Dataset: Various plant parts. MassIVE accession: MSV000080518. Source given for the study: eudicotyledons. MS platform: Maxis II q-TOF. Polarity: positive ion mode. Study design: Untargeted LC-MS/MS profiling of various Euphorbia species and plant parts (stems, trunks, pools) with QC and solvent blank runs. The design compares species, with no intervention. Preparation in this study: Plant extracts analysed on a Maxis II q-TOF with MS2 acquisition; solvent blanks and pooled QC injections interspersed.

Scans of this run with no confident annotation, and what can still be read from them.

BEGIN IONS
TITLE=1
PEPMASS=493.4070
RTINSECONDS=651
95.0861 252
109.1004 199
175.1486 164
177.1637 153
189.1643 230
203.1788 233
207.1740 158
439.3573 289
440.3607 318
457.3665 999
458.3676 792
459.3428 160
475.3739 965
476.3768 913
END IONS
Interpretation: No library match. No formula scored well. Precursor loses H2O + NH3 to 458.3676. Small ions: 109.1004 C8H13+, 95.0861 C7H11+.

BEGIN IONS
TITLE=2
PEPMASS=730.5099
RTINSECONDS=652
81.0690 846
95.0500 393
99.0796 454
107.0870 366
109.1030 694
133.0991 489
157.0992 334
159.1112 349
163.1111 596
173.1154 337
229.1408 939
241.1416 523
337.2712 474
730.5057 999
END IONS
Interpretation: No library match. No formula scored well. Small ions: 95.0500 C6H7O+, 81.0690 C6H9+.

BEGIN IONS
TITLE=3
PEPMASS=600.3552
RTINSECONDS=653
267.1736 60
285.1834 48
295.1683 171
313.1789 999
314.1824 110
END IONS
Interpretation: Ion formula probably C34H50NO8+. Another ion of the same compound would help confirm this. (p = 0.57).
Peaks: 267.1736 = C19H23O+; 285.1834 = C19H25O2+; 295.1683 = C20H23O2+; 313.1789 = C20H25O3+
